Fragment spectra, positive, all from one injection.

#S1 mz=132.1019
Mz = 86.0964 abundance = 100 annotation = C5H12N+; Mz = 132.1019 abundance = 9 annotation = C6H14NO2+ precursor
Result: Likely formula C6H13NO2 ([M+H]+, ion C6H14NO2+). Eluted at 164 s. Energy setting: 30.
Ranked candidates for C6H13NO2 [M+H]+: 11% Leucine, CC(C)CC(N)C(=O)O | 4% Isoleucine, CCC(C)C(N)C(=O)O | 85% not listed

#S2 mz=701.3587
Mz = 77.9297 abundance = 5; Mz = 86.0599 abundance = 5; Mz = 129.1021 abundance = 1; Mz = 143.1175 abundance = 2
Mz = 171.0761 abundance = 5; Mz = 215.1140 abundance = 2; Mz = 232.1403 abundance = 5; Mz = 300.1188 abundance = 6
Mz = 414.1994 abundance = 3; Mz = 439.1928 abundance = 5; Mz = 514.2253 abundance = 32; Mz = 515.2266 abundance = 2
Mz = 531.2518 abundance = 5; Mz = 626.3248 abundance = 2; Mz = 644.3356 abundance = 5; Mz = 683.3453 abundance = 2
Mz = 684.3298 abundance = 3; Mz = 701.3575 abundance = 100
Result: By mass alone: 171.0761 C7H11N2O3+, 86.0599 C4H8NO+. Candidate ion formulas, none certain: C34H47F2N8O6+ 0.47; C37H46FN8O5+ 0.47. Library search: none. Eluted at 171 s. Energy setting: 30.

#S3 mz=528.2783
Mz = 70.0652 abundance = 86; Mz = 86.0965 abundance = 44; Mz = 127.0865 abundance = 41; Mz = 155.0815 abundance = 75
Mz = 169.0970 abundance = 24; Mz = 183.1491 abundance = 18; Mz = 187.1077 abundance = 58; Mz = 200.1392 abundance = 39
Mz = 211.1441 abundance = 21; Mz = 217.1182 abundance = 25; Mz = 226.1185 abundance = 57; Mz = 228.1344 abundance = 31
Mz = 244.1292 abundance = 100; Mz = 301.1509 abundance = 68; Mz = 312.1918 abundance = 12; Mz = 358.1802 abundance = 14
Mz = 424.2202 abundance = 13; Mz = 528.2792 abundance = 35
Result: By mass alone: 169.0970 C8H13N2O2+, 155.0815 C7H11N2O2+, 127.0865 C6H11N2O+, 86.0965 C5H12N+, 70.0652 C4H8N+. Possible markers: 86.0965 (leucine or isoleucine immonium), 70.0652 (proline immonium). Formula: undetermined. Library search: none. Eluted at 189 s. Energy setting: 30.

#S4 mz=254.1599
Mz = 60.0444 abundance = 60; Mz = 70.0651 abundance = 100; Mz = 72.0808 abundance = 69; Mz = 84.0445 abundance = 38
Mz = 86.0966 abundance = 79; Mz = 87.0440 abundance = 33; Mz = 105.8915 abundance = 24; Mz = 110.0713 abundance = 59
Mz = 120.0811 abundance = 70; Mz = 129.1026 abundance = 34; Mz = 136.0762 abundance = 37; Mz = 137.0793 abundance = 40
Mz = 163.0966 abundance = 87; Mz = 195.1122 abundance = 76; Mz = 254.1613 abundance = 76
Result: Losses from the precursor: C3H9NO2 to 163.0966. Candidate ion formulas, none certain: C10H24NO6+ 0.64. Under C10H24NO6+: fragment formulas: 163.0966 C7H15O4+, 136.0762 C8H10NO+, 120.0811 C8H10N+, 87.0440 C4H7O2+, 86.0966 C5H12N+, 84.0445 C4H6NO+, 72.0808 C4H10N+, 70.0651 C4H8N+, 60.0444 C2H6NO+. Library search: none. Eluted at 163 s. Energy setting: 30.

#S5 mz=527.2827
Mz = 70.0651 abundance = 63 annotation = C4H8N+; Mz = 72.0808 abundance = 19 annotation = C4H10N+; Mz = 86.0601 abundance = 9 annotation = C4H8NO+; Mz = 86.0964 abundance = 9 annotation = C5H12N+
Mz = 127.0865 abundance = 53 annotation = C6H11N2O+; Mz = 155.0814 abundance = 100 annotation = C7H11N2O2+; Mz = 169.1333 abundance = 11 annotation = C9H17N2O+; Mz = 171.0763 abundance = 8 annotation = C7H11N2O3+
Mz = 217.1181 abundance = 60 annotation = C9H17N2O4+; Mz = 226.1547 abundance = 12 annotation = C11H20N3O2+; Mz = 236.1392 abundance = 13 annotation = C12H18N3O2+; Mz = 254.1494 abundance = 19 annotation = C12H20N3O3+
Mz = 256.1290 abundance = 40 annotation = C11H18N3O4+; Mz = 272.1603 abundance = 11 annotation = C12H22N3O4+; Mz = 274.1395 abundance = 38 annotation = C11H20N3O5+; Mz = 311.1712 abundance = 16 annotation = C14H23N4O4+
Mz = 357.1776 abundance = 8 annotation = C15H25N4O6+; Mz = 527.2849 abundance = 19 annotation = C23H39N6O8+ precursor
Result: Tentative composition C23H39N6O8+. Eluted at 184 s. Energy setting: 30.

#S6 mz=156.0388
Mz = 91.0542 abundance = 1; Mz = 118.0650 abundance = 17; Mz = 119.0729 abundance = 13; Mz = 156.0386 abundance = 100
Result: The ion is C8H9ClN+. What was isolated is the M+2 isotope of that ion. Eluted at 190 s. Energy setting: 30.

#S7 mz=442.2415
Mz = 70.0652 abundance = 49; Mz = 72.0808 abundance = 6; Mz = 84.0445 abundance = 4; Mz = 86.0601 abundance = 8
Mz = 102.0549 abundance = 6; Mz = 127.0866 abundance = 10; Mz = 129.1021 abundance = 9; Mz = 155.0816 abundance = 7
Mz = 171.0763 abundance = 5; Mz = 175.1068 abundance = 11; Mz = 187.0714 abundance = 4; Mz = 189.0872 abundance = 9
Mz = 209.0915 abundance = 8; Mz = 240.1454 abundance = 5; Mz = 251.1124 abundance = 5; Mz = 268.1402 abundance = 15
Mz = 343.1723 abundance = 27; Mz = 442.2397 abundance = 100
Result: By mass alone: 171.0763 C7H11N2O3+, 155.0816 C7H11N2O2+, 129.1021 C6H13N2O+, 127.0866 C6H11N2O+, 102.0549 C4H8NO2+, 86.0601 C4H8NO+, 84.0445 C4H6NO+, 72.0808 C4H10N+, 70.0652 C4H8N+. Possible markers: 70.0652 (proline immonium). Formula: undetermined. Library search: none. The spectrum may be mixed. Eluted at 173 s. Energy setting: 30.

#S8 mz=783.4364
Mz = 171.0764 abundance = 5 annotation = C7H11N2O3+; Mz = 226.1547 abundance = 7 annotation = C11H20N3O2+; Mz = 244.1653 abundance = 20 annotation = C11H22N3O3+; Mz = 257.1241 abundance = 11 annotation = C10H17N4O4+
Mz = 301.1870 abundance = 8 annotation = C13H25N4O4+; Mz = 342.2145 abundance = 10 annotation = C16H24N9+; Mz = 396.2271 abundance = 4; Mz = 414.2345 abundance = 100 annotation = C18H32N5O6+
Mz = 783.4358 abundance = 40 annotation = C34H59N10O11+ precursor
Result: Tentative composition C34H59N10O11+. Eluted at 183 s. Energy setting: 30.

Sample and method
Sample origin: Lacticaseibacillus casei
Mass spectrometer: Thermo Orbitrap Exploris 120
Treatment: hydrogen peroxide oxidative stress
Dose: 1.5 mM
Time: 2 hours
Genotype: evolved strain
Medium: MRS
Material: bacterial cells
Method: positive ion mode, reversed phase
Title: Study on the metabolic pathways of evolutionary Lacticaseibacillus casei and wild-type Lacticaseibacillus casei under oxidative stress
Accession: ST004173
